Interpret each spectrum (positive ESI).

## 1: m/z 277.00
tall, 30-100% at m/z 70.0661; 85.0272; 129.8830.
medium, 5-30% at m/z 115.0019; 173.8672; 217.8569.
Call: Reads as inorganic or metal-containing ion. This scan alone may not settle the call. Confidence 0.78. RT 182 s.

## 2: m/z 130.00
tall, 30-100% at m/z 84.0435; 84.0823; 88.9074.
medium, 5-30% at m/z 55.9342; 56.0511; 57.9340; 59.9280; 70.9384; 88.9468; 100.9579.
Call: Reads as inorganic or metal-containing ion. This scan alone may not settle the call. Confidence 0.78. RT 182 s.

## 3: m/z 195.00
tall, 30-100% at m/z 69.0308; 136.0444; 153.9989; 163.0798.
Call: Reads as inorganic or metal-containing ion. This scan alone may not settle the call. Confidence 0.78. RT 183 s.

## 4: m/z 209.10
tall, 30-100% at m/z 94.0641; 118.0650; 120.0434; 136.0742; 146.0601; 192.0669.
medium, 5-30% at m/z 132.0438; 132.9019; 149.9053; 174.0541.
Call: Reads as inorganic or metal-containing ion. This scan alone may not settle the call. Confidence 0.78. RT 183 s.

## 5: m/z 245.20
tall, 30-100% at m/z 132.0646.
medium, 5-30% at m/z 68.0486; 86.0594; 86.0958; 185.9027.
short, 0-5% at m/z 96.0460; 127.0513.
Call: Reads as inorganic or metal-containing ion. This scan alone may not settle the call. Confidence 0.78. RT 183 s.

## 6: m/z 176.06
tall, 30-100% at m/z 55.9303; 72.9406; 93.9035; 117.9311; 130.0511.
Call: Reads as inorganic or metal-containing ion. This scan alone may not settle the call. Confidence 0.78. RT 183 s.

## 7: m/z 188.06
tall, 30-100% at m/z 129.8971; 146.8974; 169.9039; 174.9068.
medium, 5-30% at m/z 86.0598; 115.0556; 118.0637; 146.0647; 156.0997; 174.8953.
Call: Reads as inorganic or metal-containing ion. Confidence 0.80. RT 183 s.

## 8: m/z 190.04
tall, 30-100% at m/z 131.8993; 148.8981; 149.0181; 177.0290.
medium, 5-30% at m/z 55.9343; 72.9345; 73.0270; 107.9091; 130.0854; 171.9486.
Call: Reads as inorganic or metal-containing ion. This scan alone may not settle the call. Confidence 0.78. RT 183 s.

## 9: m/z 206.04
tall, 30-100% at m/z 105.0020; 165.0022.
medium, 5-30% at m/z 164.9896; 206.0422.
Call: Reads as siloxane background ion. This scan alone may not settle the call. Confidence 0.93. RT 184 s.

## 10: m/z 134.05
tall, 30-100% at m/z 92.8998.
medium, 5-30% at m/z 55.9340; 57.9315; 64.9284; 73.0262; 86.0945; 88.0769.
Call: Reads as inorganic or metal-containing ion. This scan alone may not settle the call. Confidence 0.78. RT 184 s.

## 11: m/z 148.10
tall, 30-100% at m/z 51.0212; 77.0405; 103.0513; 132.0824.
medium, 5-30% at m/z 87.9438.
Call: Reads as inorganic or metal-containing ion. This scan alone may not settle the call. Confidence 0.74. RT 184 s.

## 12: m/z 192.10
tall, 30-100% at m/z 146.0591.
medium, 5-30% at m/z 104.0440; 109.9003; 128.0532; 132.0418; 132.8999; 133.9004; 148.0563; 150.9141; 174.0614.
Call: Reads as inorganic or metal-containing ion. This scan alone may not settle the call. Confidence 0.78. The spectrum may be mixed. RT 184 s.

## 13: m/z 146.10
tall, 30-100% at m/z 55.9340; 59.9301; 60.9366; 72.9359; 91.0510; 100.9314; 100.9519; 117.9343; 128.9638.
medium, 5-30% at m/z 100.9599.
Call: Reads as inorganic or metal-containing ion. Confidence 0.80. RT 184 s.

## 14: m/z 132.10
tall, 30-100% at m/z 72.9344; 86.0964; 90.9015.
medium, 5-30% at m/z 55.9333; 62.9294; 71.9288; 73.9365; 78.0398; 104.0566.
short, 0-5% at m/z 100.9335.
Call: No formula scored well. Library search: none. The spectrum may be mixed. RT 184 s.

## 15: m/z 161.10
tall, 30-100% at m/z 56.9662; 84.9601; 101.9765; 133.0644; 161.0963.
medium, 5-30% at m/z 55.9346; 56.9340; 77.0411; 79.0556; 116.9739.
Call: Reads as inorganic or metal-containing ion. This scan alone may not settle the call. Confidence 0.78. RT 184 s.

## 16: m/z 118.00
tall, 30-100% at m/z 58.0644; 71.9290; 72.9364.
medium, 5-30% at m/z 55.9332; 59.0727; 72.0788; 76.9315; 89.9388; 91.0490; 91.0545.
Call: Reads as inorganic or metal-containing ion. Confidence 0.80. RT 184 s.

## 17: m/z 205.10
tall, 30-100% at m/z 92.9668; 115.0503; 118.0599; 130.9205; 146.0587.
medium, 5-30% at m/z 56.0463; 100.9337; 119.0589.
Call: Reads as inorganic or metal-containing ion. This scan alone may not settle the call. Confidence 0.78. RT 185 s.

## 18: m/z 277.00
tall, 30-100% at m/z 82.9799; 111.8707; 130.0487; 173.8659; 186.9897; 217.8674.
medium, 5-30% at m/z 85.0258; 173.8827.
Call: Reads as inorganic or metal-containing ion. This scan alone may not settle the call. Confidence 0.78. The spectrum may be mixed. RT 185 s.

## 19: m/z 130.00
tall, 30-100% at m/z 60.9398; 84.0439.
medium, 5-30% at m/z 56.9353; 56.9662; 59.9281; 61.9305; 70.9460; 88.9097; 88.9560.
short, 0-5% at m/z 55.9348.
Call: Reads as inorganic or metal-containing ion. Confidence 0.80. RT 185 s.

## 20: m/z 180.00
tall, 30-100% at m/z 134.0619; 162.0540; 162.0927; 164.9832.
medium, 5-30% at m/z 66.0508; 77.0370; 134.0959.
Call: Reads as inorganic or metal-containing ion. This scan alone may not settle the call. Confidence 0.78. RT 185 s.

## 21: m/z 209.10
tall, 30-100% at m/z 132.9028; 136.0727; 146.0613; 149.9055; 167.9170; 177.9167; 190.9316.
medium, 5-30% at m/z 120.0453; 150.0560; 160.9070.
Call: Reads as inorganic or metal-containing ion. This scan alone may not settle the call. Confidence 0.78. RT 185 s.

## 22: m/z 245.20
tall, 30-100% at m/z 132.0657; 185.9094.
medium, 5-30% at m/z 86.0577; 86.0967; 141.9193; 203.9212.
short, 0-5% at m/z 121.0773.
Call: Reads as inorganic or metal-containing ion. This scan alone may not settle the call. Confidence 0.78. RT 185 s.

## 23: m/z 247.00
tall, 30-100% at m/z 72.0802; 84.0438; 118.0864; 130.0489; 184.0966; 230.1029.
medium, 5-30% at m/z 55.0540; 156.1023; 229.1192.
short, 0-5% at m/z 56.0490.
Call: Reads as inorganic or metal-containing ion. This scan alone may not settle the call. Confidence 0.78. RT 185 s.

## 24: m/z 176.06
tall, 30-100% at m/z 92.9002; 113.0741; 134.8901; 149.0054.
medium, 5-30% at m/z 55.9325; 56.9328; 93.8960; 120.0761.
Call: Reads as inorganic or metal-containing ion. This scan alone may not settle the call. Confidence 0.78. RT 186 s.

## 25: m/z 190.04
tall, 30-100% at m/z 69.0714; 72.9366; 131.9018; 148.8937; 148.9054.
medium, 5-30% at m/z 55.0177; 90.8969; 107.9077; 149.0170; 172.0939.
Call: Reads as inorganic or metal-containing ion. This scan alone may not settle the call. Confidence 0.78. RT 186 s.

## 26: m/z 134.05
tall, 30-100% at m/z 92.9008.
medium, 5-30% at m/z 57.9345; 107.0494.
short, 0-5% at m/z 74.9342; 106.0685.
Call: Reads as inorganic or metal-containing ion. This scan alone may not settle the call. Confidence 0.78. RT 186 s.

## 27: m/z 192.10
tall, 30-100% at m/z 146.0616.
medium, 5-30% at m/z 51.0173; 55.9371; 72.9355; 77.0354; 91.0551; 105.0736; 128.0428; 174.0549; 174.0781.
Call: Reads as inorganic or metal-containing ion. This scan alone may not settle the call. Confidence 0.78. The spectrum may be mixed. RT 186 s.

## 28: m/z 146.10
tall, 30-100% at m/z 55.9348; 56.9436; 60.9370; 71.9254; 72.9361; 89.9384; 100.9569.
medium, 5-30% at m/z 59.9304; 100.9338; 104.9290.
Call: Reads as inorganic or metal-containing ion. Confidence 0.80. RT 186 s.

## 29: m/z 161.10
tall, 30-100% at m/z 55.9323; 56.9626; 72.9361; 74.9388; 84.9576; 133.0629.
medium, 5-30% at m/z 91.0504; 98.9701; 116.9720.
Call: Reads as inorganic or metal-containing ion. This scan alone may not settle the call. Confidence 0.78. RT 187 s.

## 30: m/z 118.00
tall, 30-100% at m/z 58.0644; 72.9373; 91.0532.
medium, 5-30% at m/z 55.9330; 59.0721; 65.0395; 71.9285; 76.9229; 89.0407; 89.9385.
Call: Reads as inorganic or metal-containing ion. This scan alone may not settle the call. Confidence 0.78. RT 187 s.

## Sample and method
Sample origin: Mus musculus
MS platform: ABI Sciex 5600 TripleTOF
Run details: genotype: wild type; treatment: PCB126; material: serum; chromatography: Reversed phase; ACQUITY UPLC BEH C18 (100 x 2.1mm,1.7um)
Dataset: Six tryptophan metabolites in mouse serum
